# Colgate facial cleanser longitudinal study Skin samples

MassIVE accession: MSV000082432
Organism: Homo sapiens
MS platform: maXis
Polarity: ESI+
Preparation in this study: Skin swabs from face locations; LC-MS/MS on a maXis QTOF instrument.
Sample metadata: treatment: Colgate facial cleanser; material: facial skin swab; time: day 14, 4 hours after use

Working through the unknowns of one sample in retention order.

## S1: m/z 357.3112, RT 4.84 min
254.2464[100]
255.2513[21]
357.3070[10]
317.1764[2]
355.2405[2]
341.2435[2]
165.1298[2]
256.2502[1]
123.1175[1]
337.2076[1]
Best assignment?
Tentatively carboxymethyl-dimethyl-[3-(tridecanoylamino)propyl]azanium, CCCCCCCCCCCCC(=O)NCCC[N+](C)(C)CC(=O)[O-] or a related isomer (C20H40N2O3, [M+H]+). Estimated probability 0.63.
Assigned peaks: 357.3070 precursor; 254.2464 C16H32NO+
Candidates for C20H40N2O3 [M+H]+, with the chance of each: carboxymethyl-dimethyl-[3-(tridecanoylamino)propyl]azanium, CCCCCCCCCCCCC(=O)NCCC[N+](C)(C)CC(=O)[O-]: 63%; something else: 37%

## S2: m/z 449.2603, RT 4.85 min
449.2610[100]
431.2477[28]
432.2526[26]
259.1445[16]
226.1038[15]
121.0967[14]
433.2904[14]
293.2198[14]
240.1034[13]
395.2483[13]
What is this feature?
Neutral losses: H2O to 431.2477. Formula: undetermined. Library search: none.

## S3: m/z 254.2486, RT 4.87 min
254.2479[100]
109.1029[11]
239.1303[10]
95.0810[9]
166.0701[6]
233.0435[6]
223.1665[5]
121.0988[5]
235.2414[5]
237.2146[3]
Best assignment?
Composition C16H32NO+; not identified further. This scan alone may not settle the call.

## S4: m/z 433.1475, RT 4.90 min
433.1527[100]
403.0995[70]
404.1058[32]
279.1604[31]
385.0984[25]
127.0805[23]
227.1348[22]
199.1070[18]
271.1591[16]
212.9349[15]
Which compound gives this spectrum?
Composition C22H25O9+; not identified further. This scan alone may not settle the call.

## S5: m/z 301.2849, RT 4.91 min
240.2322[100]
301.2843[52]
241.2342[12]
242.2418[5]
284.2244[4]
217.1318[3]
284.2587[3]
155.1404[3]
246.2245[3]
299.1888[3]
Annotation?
Ion C17H37N2O2+, likely [M+H]+ of C17H36N2O2; structure open. This scan alone may not settle the call. Estimated probability 0.90.
Assigned peaks: 301.2843 precursor; 240.2322 C15H30NO+
Candidates for C17H36N2O2 [M+H]+, with the chance of each: lauramidopropyl dimethylamine oxide, CCCCCCCCCCCC(=O)NCCC[N+](C)(C)[O-]: 45%; something else: 55%

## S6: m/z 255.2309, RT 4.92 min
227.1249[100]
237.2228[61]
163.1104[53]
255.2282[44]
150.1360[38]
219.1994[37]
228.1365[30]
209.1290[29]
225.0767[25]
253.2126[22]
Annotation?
Ion C16H31O2+, likely [M+H]+ of C16H30O2; structure open. Some main peaks are unassigned, so the spectrum may be mixed.

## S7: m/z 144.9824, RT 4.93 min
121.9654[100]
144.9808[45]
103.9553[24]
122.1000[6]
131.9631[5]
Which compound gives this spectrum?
Reads as iron adduct ion (FeC3H7NO2+). Estimated probability 0.95.

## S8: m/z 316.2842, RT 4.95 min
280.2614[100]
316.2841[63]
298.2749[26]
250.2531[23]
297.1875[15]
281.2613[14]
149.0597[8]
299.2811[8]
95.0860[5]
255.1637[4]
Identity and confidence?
Ion C18H38NO3+, likely [M+H]+ of C18H37NO3; structure open. Estimated probability 0.80.
Assigned peaks: 316.2841 precursor; 298.2749 C18H36NO2+; 280.2614 C18H34NO+; 250.2531 C17H32N+; 95.0860 C7H11+

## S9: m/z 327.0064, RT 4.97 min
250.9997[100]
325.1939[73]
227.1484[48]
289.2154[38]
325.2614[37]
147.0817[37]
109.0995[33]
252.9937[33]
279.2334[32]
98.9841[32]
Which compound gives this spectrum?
Composition C9H19Cl3O4P+; not identified further. This scan alone may not settle the call.

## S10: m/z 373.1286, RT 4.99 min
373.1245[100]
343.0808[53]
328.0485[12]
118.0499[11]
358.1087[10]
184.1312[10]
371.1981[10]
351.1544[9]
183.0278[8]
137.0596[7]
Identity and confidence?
Tentatively Tangeritin, COc1ccc(-c2cc(=O)c3c(OC)c(OC)c(OC)c(OC)c3o2)cc1 (C20H20O7, [M+H]+).

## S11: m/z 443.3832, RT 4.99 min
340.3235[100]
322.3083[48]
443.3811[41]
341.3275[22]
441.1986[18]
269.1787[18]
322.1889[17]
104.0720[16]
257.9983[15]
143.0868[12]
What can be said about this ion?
Candidate ion formulas, none certain: C25H51N2O4+, score 0.29. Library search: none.

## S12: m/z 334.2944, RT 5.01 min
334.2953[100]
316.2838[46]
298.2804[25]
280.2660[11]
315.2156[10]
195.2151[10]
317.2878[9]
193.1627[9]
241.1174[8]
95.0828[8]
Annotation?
Ion formula probably C18H40NO4+.

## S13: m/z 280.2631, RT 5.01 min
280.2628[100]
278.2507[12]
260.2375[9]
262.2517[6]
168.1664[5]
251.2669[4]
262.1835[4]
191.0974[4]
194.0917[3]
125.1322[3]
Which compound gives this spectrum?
Ion formula probably C18H34NO+.

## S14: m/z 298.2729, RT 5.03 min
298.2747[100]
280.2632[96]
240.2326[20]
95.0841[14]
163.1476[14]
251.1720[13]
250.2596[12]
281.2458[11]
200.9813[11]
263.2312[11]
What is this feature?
Composition C18H36NO2+; not identified further. Estimated probability 0.99.
Assigned peaks: 298.2747 precursor; 281.2458 C18H33O2+; 280.2632 C18H34NO+; 240.2326 C15H30NO+; 163.1476 C12H19+

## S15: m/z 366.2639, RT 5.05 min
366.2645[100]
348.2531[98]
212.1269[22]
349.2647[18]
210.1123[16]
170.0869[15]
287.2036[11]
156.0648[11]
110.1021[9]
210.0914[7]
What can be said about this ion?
Ion formula probably C21H36NO4+. Estimated probability 0.64.
Assigned peaks: 366.2645 precursor; 348.2531 C21H34NO3+; 212.1269 C11H18NO3+; 210.1123 C11H16NO3+; 156.0648 C7H10NO3+
Candidates for C21H35NO4 [M+H]+, with the chance of each: CCC#CCC(C)C(O)CCC1CCC(=O)N1CCCCCCC(=O)O: 14%; something else: 86%

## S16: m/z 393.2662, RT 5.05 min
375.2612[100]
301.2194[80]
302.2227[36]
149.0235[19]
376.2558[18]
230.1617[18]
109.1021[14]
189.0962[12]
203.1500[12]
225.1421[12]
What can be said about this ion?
Ion formula probably C23H37O5+. This scan alone may not settle the call. Some main peaks are unassigned, so the spectrum may be mixed.

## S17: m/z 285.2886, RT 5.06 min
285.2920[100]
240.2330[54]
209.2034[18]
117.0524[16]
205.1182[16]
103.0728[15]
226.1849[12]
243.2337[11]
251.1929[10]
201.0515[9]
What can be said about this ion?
Composition C17H37N2O+; not identified further. This scan alone may not settle the call.

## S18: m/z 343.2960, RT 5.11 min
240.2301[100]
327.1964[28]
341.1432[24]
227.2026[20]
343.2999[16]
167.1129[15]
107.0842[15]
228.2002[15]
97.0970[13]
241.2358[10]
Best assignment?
Ion formula probably C19H39N2O3+. Likely class: Carboxylic acids and derivatives. Estimated probability 0.90.
Assigned peaks: 240.2301 C15H30NO+; 107.0842 C8H11+

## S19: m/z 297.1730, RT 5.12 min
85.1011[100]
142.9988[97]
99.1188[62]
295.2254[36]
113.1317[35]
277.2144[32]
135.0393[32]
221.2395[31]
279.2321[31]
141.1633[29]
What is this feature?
Small ions: 141.1633 C10H21+, 113.1317 C8H17+, 85.1011 C6H13+. Formula: undetermined. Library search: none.

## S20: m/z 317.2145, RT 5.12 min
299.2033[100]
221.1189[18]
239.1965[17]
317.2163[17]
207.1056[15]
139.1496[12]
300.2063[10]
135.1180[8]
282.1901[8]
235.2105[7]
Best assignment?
Ion formula probably C17H33O3S+. This scan alone may not settle the call. Estimated probability 0.80.
Assigned peaks: 317.2163 precursor; 299.2033 C17H31O2S+; 221.1189 C10H21O3S+; 207.1056 C9H19O3S+; 135.1180 C10H15+

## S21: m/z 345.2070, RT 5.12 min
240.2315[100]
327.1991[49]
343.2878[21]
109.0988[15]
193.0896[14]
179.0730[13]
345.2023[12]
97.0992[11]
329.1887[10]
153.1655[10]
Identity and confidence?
Ion formula probably C21H29O4+. Some main peaks are unassigned, so the spectrum may be mixed.

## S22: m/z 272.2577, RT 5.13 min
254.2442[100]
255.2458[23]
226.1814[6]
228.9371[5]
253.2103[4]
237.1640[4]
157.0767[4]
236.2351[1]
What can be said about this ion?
Composition C16H34NO2+; not identified further. This scan alone may not settle the call.

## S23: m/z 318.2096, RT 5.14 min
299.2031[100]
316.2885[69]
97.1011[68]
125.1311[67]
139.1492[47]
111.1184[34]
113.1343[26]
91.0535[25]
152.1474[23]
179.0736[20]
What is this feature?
Ion formula probably C16H32NO3S+. This scan alone may not settle the call. Some main peaks are unassigned, so the spectrum may be mixed.

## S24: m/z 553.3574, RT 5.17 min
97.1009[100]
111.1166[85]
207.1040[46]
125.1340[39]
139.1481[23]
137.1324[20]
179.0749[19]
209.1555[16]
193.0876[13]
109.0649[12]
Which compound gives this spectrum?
Small ions: 139.1481 C10H19+, 137.1324 C10H17+, 111.1166 C8H15+, 97.1009 C7H13+. Formula: undetermined. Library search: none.

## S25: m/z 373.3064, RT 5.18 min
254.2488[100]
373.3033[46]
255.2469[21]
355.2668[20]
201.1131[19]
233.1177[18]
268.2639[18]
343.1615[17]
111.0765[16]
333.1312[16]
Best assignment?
Ion C20H41N2O4+, likely [M+H]+ of C20H40N2O4; structure open.

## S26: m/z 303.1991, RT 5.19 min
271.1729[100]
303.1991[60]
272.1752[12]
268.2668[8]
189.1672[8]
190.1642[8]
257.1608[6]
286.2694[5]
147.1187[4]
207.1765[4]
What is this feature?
Neutral losses: CH4O to 271.1729. Candidate ion formulas, none certain: C16H31O3S+, score 0.18. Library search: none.

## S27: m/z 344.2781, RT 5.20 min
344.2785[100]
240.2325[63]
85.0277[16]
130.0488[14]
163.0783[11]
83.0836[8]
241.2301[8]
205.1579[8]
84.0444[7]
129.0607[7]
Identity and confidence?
Ion formula probably C19H38NO4+. Estimated probability 0.87.
Assigned peaks: 344.2785 precursor; 240.2325 C15H30NO+; 130.0488 C5H8NO3+; 85.0277 C4H5O2+; 84.0444 C4H6NO+

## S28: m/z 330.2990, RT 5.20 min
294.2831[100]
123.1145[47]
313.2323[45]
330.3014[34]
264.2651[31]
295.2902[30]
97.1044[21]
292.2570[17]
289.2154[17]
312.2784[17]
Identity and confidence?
Composition C19H40NO3+; not identified further. This scan alone may not settle the call. Some main peaks are unassigned, so the spectrum may be mixed.

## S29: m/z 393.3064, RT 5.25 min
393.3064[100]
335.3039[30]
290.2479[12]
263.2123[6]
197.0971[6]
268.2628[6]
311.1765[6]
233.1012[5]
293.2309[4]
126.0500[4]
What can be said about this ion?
Tentatively Myristamidopropyl betaine, CCCCCCCCCCCCCC(=O)NCCC[N+](C)(C)CC(=O)[O-] or a related isomer (C21H42N2O3, [M+Na]+). This scan alone may not settle the call. Estimated probability 0.52.
Assigned peaks: 393.3064 precursor; 290.2479 C19H32NO+; 268.2628 C17H34NO+
Candidates for C21H42N2O3 [M+Na]+, with the chance of each: Myristamidopropyl betaine, CCCCCCCCCCCCCC(=O)NCCC[N+](C)(C)CC(=O)[O-]: 52%; something else: 48%

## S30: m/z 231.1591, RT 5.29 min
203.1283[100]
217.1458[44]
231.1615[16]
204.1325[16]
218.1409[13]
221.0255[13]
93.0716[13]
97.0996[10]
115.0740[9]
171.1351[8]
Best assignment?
Ion formula probably C12H23O4+. This scan alone may not settle the call.

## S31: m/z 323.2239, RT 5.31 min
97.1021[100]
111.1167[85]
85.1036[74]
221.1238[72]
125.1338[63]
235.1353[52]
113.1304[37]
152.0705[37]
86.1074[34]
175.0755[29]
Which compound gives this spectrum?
Small ions: 111.1167 C8H15+, 97.1021 C7H13+. Formula: undetermined. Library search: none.

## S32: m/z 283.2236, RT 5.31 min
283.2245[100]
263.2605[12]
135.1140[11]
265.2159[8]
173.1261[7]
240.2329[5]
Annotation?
Composition C15H32NaO3+; not identified further. This ion alone may not settle the call.

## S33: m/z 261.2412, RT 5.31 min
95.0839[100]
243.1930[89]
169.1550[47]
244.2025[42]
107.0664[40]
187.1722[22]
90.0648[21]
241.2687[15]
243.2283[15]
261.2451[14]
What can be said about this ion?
Composition C15H33O3+; not identified further. This scan alone may not settle the call. Some main peaks are unassigned, so the spectrum may be mixed.

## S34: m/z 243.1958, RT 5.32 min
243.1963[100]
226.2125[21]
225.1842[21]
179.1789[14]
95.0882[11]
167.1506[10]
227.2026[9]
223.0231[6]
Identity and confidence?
Ion formula probably C14H27O3+. This scan alone may not settle the call.
